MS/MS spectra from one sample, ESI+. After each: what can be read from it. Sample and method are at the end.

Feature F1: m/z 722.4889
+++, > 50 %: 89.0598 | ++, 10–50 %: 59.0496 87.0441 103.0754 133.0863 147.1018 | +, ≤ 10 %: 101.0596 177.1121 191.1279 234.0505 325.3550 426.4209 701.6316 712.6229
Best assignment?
Low-mass fragments fit 147.1018 C7H15O3+, 133.0863 C6H13O3+, 103.0754 C5H11O2+, 89.0598 C4H9O2+, 87.0441 C4H7O2+, 59.0496 C3H7O+. Often a marker: 133.0863 (polyethylene glycol unit), 89.0598 (polyethylene glycol unit); isomers are possible. RT 207 s.

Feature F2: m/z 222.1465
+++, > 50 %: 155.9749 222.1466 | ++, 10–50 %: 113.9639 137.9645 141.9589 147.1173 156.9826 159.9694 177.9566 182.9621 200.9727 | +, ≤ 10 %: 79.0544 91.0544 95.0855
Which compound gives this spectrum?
Reads as inorganic or metal-containing ion. A better scan would help confirm this. Confidence 0.78. RT 207 s.

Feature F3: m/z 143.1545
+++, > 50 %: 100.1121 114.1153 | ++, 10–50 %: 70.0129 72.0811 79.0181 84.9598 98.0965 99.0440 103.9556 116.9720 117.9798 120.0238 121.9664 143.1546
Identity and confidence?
C8H19N2+; most likely C8H18N2 as [M+H]+. No structure assigned. Confidence 0.84. RT 218 s.
Peak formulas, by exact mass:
- 72.0811: C4H10N+ (C4H9N lost)
- 98.0965: C6H12N+ (C2H7N lost)
- 100.1121: C6H14N+ (C2H5N lost)
- 143.1546: C8H19N2+ precursor

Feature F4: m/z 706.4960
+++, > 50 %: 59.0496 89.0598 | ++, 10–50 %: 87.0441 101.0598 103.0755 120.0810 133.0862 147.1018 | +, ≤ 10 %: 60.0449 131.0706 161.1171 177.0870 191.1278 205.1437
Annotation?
Ion formula probably C33H72NO14+. Confidence 0.53. RT 223 s.
Ranked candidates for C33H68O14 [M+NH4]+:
- CCCCCCOCCOCCOCCOCCOCCOCCOCCOCCOCCOCCOCCOCCOCCOC (in silico) 12%
- not listed 88%
Peak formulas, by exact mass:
- 59.0496: C3H7O+
- 87.0441: C4H7O2+
- 89.0598: C4H9O2+
- 101.0598: C5H9O2+
- 103.0755: C5H11O2+
- 131.0706: C6H11O3+
- 133.0862: C6H13O3+
- 147.1018: C7H15O3+
- 161.1171: C8H17O3+
- 191.1278: C9H19O4+
- 205.1437: C10H21O4+

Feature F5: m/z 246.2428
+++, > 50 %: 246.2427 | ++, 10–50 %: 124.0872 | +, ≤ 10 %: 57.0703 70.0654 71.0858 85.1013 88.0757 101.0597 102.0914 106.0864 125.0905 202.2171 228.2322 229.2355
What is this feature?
Composition C14H32NO2+; not identified further. Confidence 1.00. RT 224 s.
Peak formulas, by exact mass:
- 57.0703: C4H9+
- 71.0858: C5H11+
- 85.1013: C6H13+
- 101.0597: C5H9O2+
- 202.2171: C12H28NO+ (C2H4O lost)
- 228.2322: C14H30NO+ (H2O lost)
- 246.2427: C14H32NO2+ precursor

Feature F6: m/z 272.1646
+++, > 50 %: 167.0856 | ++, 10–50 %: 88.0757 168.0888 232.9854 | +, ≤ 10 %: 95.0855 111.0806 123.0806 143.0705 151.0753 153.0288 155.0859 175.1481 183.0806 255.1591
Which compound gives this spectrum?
[M+H]+ of C17H21NO2, probably Diphenhydramine-N-oxide, C[N+](C)([O-])CCOC(c1ccccc1)c1ccccc1. Confidence 0.89. RT 214 s.
Ranked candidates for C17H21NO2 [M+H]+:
- Diphenhydramine-N-oxide, C[N+](C)([O-])CCOC(c1ccccc1)c1ccccc1 89%
- not listed 11%
Peak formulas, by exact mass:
- 88.0757: C4H10NO+ (piece *CC[N+](C)(C)[O-])
- 95.0855: C7H11+
- 123.0806: C8H11O+
- 167.0856: C13H11+ (piece *C(c1ccccc1)c1ccccc1)
- 175.1481: C13H19+ (C4H3NO2 lost)

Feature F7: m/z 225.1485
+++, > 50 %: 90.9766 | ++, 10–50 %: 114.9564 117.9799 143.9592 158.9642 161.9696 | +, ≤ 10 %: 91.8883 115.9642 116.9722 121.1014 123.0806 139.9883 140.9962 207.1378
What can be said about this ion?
Composition C13H21O3+; not identified further. A better scan would help confirm this. Much of the strong signal is not assigned to this ion. RT 217 s.

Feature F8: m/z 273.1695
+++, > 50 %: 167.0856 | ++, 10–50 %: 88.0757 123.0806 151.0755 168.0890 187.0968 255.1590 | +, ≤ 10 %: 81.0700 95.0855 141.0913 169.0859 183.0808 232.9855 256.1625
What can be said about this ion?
Composition C14H25O5+; not identified further. A better scan would help confirm this. Much of the strong signal is not assigned to this ion. RT 212 s.

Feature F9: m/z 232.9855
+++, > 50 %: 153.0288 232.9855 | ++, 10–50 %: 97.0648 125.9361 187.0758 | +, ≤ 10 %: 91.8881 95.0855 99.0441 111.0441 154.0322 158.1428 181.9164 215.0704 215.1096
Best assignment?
Mass differences fit SO3 to 153.0288. RT 211 s.

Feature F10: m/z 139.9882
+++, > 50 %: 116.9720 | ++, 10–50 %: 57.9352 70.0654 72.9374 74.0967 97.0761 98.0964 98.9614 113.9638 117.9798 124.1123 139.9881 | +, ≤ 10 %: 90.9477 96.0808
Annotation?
Reads as inorganic or metal-containing ion. Confidence 0.80. RT 213 s.

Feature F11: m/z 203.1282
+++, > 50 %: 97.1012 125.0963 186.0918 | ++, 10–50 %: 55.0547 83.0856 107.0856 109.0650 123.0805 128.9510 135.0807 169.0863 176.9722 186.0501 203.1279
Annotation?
[M+H]+ of C10H18O4; a weak lead is Sebacic acid, O=C(O)CCCCCCCCC(=O)O or something close to it. Confidence 0.67. RT 223 s.
Ranked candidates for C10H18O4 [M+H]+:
- COC(=O)CCCCCCCC(=O)O 30%
- Sebacic acid, O=C(O)CCCCCCCCC(=O)O 15%
- not listed 55%
Peak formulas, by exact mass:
- 55.0547: C4H7+
- 83.0856: C6H11+
- 97.1012: C7H13+
- 107.0856: C8H11+ (C2H8O4 lost)
- 109.0650: C7H9O+ (C3H10O3 lost)
- 123.0805: C8H11O+ (C2H8O3 lost)
- 125.0963: C8H13O+ (C2H6O3 lost)
- 135.0807: C9H11O+ (CH8O3 lost)
- 169.0863: C9H13O3+ (CH6O lost)
- 203.1279: C10H19O4+ precursor

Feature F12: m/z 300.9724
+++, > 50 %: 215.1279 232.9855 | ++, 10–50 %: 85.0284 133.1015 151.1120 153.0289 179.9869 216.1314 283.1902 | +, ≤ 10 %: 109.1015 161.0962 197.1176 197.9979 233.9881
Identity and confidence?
Reads as inorganic or metal-containing ion. A better scan would help confirm this. Confidence 0.78. RT 211 s.

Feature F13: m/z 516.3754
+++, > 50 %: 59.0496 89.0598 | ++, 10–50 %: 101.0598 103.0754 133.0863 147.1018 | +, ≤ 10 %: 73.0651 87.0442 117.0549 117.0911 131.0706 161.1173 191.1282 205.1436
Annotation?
C24H54NO10+; most likely C24H50O10 as [M+NH4]+. No structure assigned. A better scan would help confirm this. Confidence 0.76. RT 208 s.
Peak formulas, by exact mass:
- 59.0496: C3H7O+
- 73.0651: C4H9O+
- 87.0442: C4H7O2+
- 89.0598: C4H9O2+
- 101.0598: C5H9O2+
- 103.0754: C5H11O2+
- 117.0549: C5H9O3+
- 117.0911: C6H13O2+
- 131.0706: C6H11O3+
- 133.0863: C6H13O3+
- 147.1018: C7H15O3+
- 161.1173: C8H17O3+
- 191.1282: C9H19O4+
- 205.1436: C10H21O4+

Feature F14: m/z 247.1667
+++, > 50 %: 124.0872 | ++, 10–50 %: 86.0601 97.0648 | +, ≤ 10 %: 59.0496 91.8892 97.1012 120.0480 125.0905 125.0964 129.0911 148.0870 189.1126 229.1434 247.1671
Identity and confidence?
Ion formula probably C12H19N6+. This spectrum alone may not be enough to confirm it. Confidence 0.77. RT 210 s.
Peak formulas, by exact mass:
- 97.1012: C7H13+
- 124.0872: C6H10N3+
- 247.1671: C12H19N6+ precursor

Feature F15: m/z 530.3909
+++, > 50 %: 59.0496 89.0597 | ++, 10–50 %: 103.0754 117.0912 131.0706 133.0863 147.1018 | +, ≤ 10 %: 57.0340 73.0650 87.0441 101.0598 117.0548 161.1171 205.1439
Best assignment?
Ion formula probably C25H56NO10+. Confidence 0.60. RT 221 s.
Ranked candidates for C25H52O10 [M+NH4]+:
- CCCCCCOCCOCCOCCOCCOCCOCCOCCOCCOCCOC 44%
- not listed 56%
Peak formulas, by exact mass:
- 57.0340: C3H5O+
- 59.0496: C3H7O+
- 73.0650: C4H9O+
- 87.0441: C4H7O2+
- 89.0597: C4H9O2+
- 101.0598: C5H9O2+
- 103.0754: C5H11O2+
- 117.0548: C5H9O3+
- 117.0912: C6H13O2+
- 131.0706: C6H11O3+
- 133.0863: C6H13O3+
- 147.1018: C7H15O3+
- 161.1171: C8H17O3+
- 205.1439: C10H21O4+

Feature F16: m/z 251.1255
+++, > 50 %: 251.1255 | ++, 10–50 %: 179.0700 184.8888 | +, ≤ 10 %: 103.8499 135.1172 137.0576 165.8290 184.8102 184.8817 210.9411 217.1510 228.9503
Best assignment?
Ion formula probably C12H20NaO4+. A better scan would help confirm this. RT 219 s.

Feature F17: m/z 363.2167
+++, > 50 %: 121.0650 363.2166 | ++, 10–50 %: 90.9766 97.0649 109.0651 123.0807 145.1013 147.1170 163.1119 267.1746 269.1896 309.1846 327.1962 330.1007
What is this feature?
[M+H]+ of C21H30O5; best candidate, uncertain: Hydrocortisone, CC12CCC(=O)C=C1CCC1C2C(O)CC2(C)C1CCC2(O)C(=O)CO. Confidence 0.60. RT 207 s.
Ranked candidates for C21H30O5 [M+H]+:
- Hydrocortisone, CC12CCC(=O)C=C1CCC1C2C(O)CC2(C)C1CCC2(O)C(=O)CO 60%
- CC12CCC(=O)C=C1CCC1(O)C2CCC2(C)C1CCC2(O)C(=O)CO 5%
- 18-hydroxycorticosterone, CC12CCC(=O)C=C1CCC1C2C(O)CC2(CO)C(C(=O)CO)CCC12 5%
- CC12CCC(=O)C=C1CCC1C2C(O)CC2(C)C1CCC21OC1(O)CO 3%
- CC12CCC(=O)C=C1CCC1C3CCC(O)(C(=O)CO)C3(C)CCC12O 3%
- not listed 24%
Peak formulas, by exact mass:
- 97.0649: C6H9O+
- 109.0651: C7H9O+
- 121.0650: C8H9O+
- 123.0807: C8H11O+
- 145.1013: C11H13+
- 147.1170: C11H15+
- 163.1119: C11H15O+
- 267.1746: C19H23O+ (C2H8O4 lost)
- 269.1896: C19H25O+ (C2H6O4 lost)
- 309.1846: C21H25O2+ (3 H2O lost)
- 327.1962: C21H27O3+ (2 H2O lost)
- 363.2166: C21H31O5+ precursor

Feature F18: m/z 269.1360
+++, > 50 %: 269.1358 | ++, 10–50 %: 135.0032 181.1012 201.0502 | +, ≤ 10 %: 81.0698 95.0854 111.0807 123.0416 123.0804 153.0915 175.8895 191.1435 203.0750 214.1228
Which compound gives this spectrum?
Composition C12H22NaO5+; not identified further. Another ion of the same compound would help confirm this. RT 217 s.

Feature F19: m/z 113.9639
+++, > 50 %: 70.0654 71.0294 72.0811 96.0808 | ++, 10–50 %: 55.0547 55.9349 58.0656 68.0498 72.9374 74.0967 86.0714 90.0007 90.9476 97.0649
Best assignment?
Likely iron adduct ion: FeC2H4NO+. A better scan would help confirm this. Confidence 0.95. RT 209 s.

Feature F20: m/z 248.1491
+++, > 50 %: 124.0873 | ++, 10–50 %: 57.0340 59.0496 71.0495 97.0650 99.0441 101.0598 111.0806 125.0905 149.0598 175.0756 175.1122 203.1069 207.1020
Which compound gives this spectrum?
Ion formula probably C11H22NO5+. A better scan would help confirm this. RT 219 s.

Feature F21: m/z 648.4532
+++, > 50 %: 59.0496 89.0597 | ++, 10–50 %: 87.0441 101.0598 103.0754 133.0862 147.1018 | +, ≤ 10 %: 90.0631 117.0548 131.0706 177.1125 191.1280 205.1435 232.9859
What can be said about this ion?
C30H66NO13+; most likely C30H62O13 as [M+NH4]+. No structure assigned. Confidence 0.86. RT 213 s.
Peak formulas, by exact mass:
- 59.0496: C3H7O+
- 87.0441: C4H7O2+
- 89.0597: C4H9O2+
- 101.0598: C5H9O2+
- 103.0754: C5H11O2+
- 117.0548: C5H9O3+
- 131.0706: C6H11O3+
- 133.0862: C6H13O3+
- 147.1018: C7H15O3+
- 177.1125: C8H17O4+
- 191.1280: C9H19O4+
- 205.1435: C10H21O4+

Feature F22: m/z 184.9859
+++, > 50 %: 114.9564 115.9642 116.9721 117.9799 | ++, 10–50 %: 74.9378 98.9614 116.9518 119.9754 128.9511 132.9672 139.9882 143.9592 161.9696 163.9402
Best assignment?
Reads as inorganic or metal-containing ion. Confidence 0.80. RT 219 s.

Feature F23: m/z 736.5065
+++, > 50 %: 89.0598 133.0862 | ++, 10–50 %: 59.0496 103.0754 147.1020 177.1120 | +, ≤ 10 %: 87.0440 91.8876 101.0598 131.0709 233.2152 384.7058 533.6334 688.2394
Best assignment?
Low-mass fragments fit 147.1020 C7H15O3+, 133.0862 C6H13O3+, 131.0709 C6H11O3+, 103.0754 C5H11O2+, 101.0598 C5H9O2+, 89.0598 C4H9O2+, 87.0440 C4H7O2+, 59.0496 C3H7O+. Often a marker: 133.0862 (polyethylene glycol unit), 89.0598 (polyethylene glycol unit); isomers are possible. RT 217 s.

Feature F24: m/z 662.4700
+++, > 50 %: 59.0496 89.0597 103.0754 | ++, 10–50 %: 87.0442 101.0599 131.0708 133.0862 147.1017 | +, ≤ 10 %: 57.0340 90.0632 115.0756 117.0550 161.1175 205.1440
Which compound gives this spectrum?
Ion formula probably C31H68NO13+. Confidence 0.81. RT 223 s.
Ranked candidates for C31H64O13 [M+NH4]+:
- CCCCCCOCCOCCOCCOCCOCCOCCOCCOCCOCCOCCOCCOCCOC 49%
- not listed 51%
Peak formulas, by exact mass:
- 57.0340: C3H5O+
- 59.0496: C3H7O+
- 87.0442: C4H7O2+
- 89.0597: C4H9O2+
- 101.0599: C5H9O2+
- 103.0754: C5H11O2+
- 115.0756: C6H11O2+
- 117.0550: C5H9O3+
- 131.0708: C6H11O3+
- 133.0862: C6H13O3+
- 147.1017: C7H15O3+
- 161.1175: C8H17O3+
- 205.1440: C10H21O4+

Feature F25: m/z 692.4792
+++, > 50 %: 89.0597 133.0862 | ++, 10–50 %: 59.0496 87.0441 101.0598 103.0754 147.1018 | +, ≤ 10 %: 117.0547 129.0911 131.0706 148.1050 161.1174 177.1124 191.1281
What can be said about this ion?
Ion formula probably C32H70NO14+. Likely class: Organooxygen compounds. Confidence 0.67. RT 214 s.
Ranked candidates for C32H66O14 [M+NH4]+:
- CC(CO)OCC(C)OCC(C)OCC(C)OCC(C)OCC(C)OCCOCCOCCOCCOCCOCCOCCO (in silico) 10%
- not listed 90%
Peak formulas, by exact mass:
- 59.0496: C3H7O+
- 87.0441: C4H7O2+
- 89.0597: C4H9O2+
- 101.0598: C5H9O2+
- 103.0754: C5H11O2+
- 117.0547: C5H9O3+
- 131.0706: C6H11O3+
- 133.0862: C6H13O3+
- 147.1018: C7H15O3+
- 177.1124: C8H17O4+
- 191.1281: C9H19O4+

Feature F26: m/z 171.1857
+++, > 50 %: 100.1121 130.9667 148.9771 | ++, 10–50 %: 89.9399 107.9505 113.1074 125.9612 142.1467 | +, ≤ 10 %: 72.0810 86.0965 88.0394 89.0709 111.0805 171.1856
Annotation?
Composition C10H23N2+; not identified further. A better scan would help confirm this. Much of the strong signal is not assigned to this ion. RT 218 s.

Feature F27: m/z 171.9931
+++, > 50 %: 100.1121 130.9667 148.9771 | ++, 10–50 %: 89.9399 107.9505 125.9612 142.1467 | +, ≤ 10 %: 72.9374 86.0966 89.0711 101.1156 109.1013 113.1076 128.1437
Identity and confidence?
Reads as inorganic or metal-containing ion. Confidence 0.80. RT 223 s.

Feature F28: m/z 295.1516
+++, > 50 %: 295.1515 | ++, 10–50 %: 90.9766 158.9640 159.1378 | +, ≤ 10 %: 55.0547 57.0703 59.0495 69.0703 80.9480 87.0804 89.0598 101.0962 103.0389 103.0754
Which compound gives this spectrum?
Composition C14H24NaO5+; not identified further. Another ion of the same compound would help confirm this. Confidence 0.92. RT 212 s.
Peak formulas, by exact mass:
- 55.0547: C4H7+
- 57.0703: C4H9+
- 59.0495: C3H7O+
- 69.0703: C5H9+
- 87.0804: C5H11O+
- 89.0598: C4H9O2+
- 101.0962: C6H13O+
- 103.0389: C4H7O3+
- 103.0754: C5H11O2+
- 159.1378: C9H19O2+
- 295.1515: C14H24NaO5+ precursor

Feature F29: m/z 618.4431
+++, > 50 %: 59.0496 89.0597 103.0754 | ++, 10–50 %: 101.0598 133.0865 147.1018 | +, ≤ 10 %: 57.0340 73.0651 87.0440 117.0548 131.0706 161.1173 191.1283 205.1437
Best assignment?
C29H64NO12+; most likely C29H60O12 as [M+NH4]+. No structure assigned. Confidence 0.85. RT 222 s.
Ranked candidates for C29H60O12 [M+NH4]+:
- CCCCCCOCCOCCOCCOCCOCCOCCOCCOCCOCCOCCOCCOC 44%
- not listed 56%
Peak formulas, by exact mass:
- 57.0340: C3H5O+
- 59.0496: C3H7O+
- 73.0651: C4H9O+
- 87.0440: C4H7O2+
- 89.0597: C4H9O2+
- 101.0598: C5H9O2+
- 103.0754: C5H11O2+
- 117.0548: C5H9O3+
- 131.0706: C6H11O3+
- 133.0865: C6H13O3+
- 147.1018: C7H15O3+
- 161.1173: C8H17O3+
- 191.1283: C9H19O4+
- 205.1437: C10H21O4+

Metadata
Organism: Homo sapiens
Mass spectrometer: Q Exactive
Study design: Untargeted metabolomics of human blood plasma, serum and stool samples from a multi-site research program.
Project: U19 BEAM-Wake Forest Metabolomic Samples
